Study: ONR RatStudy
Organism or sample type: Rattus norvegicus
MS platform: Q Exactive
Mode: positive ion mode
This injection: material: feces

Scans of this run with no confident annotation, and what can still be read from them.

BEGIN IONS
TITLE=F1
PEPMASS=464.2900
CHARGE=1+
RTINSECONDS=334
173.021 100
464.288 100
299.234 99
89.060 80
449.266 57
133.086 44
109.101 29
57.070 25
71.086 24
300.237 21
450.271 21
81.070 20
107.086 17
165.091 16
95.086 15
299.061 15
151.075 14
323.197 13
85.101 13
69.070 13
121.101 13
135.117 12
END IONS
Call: By mass alone: 135.117 C10H15+, 121.101 C9H13+, 109.101 C8H13+, 107.086 C8H11+, 95.086 C7H11+, 89.060 C4H9O2+, 85.101 C6H13+, 81.070 C6H9+, 71.086 C5H11+, 69.070 C5H9+, 57.070 C4H9+. Often a marker: 89.060 (polyethylene glycol unit); isomers are possible. Formula: undetermined. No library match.

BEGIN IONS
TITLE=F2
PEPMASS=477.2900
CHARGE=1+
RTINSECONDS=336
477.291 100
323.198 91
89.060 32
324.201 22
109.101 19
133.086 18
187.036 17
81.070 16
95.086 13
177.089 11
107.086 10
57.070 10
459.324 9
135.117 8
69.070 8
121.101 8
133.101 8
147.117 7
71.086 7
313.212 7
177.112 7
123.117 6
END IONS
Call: By mass alone: 147.117 C11H15+, 135.117 C10H15+, 133.101 C10H13+, 123.117 C9H15+, 121.101 C9H13+, 109.101 C8H13+, 107.086 C8H11+, 95.086 C7H11+, 89.060 C4H9O2+, 81.070 C6H9+, 71.086 C5H11+, 69.070 C5H9+, 57.070 C4H9+. Often a marker: 89.060 (polyethylene glycol unit); isomers are possible. Formula: undetermined. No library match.

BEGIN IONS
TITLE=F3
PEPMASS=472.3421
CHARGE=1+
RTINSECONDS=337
437.305 100 C29H41O3+
71.086 72 C5H11+
99.080 68 C6H11O+
293.226 68 C22H29+
141.073 60
123.117 52 C9H15+
171.117 49 C13H15+
183.117 38 C14H15+
337.216 35
121.101 35 C9H13+
109.101 33 C8H13+
81.070 32 C6H9+
438.308 30
181.086 28 C10H13O3+
145.101 27 C11H13+
95.086 25 C7H11+
455.313 23 C29H43O4+
147.117 23 C11H15+
339.232 22 C23H31O2+
193.122 18 C12H17O2+
391.298 18 C28H39O+
173.132 16 C13H17+
END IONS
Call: Ion formula probably C29H46NO4+.

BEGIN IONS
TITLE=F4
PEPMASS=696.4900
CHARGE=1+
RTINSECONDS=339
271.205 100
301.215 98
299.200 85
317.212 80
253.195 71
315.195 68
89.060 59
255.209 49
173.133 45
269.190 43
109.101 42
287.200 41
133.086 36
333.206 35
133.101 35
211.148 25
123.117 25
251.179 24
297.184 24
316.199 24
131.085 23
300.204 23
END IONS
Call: By mass alone: 173.133 C13H17+, 133.101 C10H13+, 131.085 C10H11+, 123.117 C9H15+, 109.101 C8H13+, 89.060 C4H9O2+. Often a marker: 89.060 (polyethylene glycol unit); isomers are possible. Ranked ion formulas (unconfirmed): C35H70NO12+ (96% of fragment height). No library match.

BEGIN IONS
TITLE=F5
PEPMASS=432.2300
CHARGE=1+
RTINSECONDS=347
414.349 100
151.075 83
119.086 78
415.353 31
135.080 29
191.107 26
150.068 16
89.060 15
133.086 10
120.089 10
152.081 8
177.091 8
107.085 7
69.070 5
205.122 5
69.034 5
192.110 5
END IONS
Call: By mass alone: 119.086 C9H11+, 107.085 C8H11+, 89.060 C4H9O2+, 69.070 C5H9+. Formula: undetermined. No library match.

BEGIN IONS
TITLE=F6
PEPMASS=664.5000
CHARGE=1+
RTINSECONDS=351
301.215 100
59.050 50 C3H7O+
89.060 28 C4H9O2+
173.132 28 C13H17+
133.100 26 C10H13+
302.219 26
73.029 20 C3H5O2+
317.211 19
117.091 16 C6H13O2+
255.210 14 C19H27+
123.117 13 C9H15+
133.086 13 C6H13O3+
109.101 12 C8H13+
299.199 12
318.215 11
87.044 7 C4H7O2+
102.068 6
447.349 6
131.085 5 C10H11+
147.117 5 C11H15+
272.209 5
271.205 5
END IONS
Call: Ion formula probably C33H71NNaO10+. Another ion of the same compound would help confirm this.

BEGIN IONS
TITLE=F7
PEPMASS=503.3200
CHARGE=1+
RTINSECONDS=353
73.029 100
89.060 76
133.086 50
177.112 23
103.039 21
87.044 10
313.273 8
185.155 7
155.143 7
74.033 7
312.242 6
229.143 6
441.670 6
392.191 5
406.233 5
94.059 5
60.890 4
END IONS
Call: By mass alone: 103.039 C4H7O3+, 89.060 C4H9O2+, 87.044 C4H7O2+, 73.029 C3H5O2+. Often a marker: 89.060 (polyethylene glycol unit); isomers are possible. Ranked ion formulas (unconfirmed): C26H47O9+ (78% of fragment height). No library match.

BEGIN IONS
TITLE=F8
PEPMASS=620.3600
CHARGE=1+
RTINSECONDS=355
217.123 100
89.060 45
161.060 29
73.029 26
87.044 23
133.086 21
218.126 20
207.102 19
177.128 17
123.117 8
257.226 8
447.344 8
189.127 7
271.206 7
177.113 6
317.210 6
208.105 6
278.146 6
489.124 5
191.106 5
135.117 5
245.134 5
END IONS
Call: By mass alone: 135.117 C10H15+, 123.117 C9H15+, 89.060 C4H9O2+, 87.044 C4H7O2+, 73.029 C3H5O2+. Often a marker: 89.060 (polyethylene glycol unit); isomers are possible. Formula: undetermined. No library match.

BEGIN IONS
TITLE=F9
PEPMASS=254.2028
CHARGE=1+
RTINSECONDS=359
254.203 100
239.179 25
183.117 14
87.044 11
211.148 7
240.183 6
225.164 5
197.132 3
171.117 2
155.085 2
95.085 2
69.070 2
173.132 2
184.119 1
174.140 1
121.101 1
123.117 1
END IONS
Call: Formula: undetermined. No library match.

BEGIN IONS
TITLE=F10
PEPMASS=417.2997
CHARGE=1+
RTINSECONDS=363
119.086 100 C9H11+
165.091 70 C10H13O2+
120.089 59
73.029 23 C3H5O2+
177.091 22 C11H13O2+
205.122 21 C13H17O2+
191.107 12 C12H15O2+
89.060 11
81.070 10 C6H9+
133.086 8
149.096 7 C10H13O+
399.287 7 C26H39O3+
83.086 6 C6H11+
404.282 6
288.081 6
150.888 5
105.057 5
91.902 5
END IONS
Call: Ion C26H41O4+, likely [M+H]+ of C26H40O4; structure open.
Structure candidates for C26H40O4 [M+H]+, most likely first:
  4% CC(=CCCCCC(C)C(=O)O)CCCC1(C)CCc2c(C)c(O)c(C)c(C)c2O1
  3% CC(C)=CCCC(C)=CCOCCOCC1(C)CCc2c(C)c(O)c(C)c(C)c2O1
  3% CC(=CCCC(C)CCCC1(C)CCc2c(C)c(O)c(C)c(C)c2O1)CCC(=O)O (in silico)
  90% something else

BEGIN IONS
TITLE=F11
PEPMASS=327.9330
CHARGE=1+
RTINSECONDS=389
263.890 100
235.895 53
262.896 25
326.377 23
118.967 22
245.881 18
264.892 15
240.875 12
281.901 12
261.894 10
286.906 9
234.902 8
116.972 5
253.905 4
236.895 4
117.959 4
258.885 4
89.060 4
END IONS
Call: Reads as inorganic or metal-containing ion.
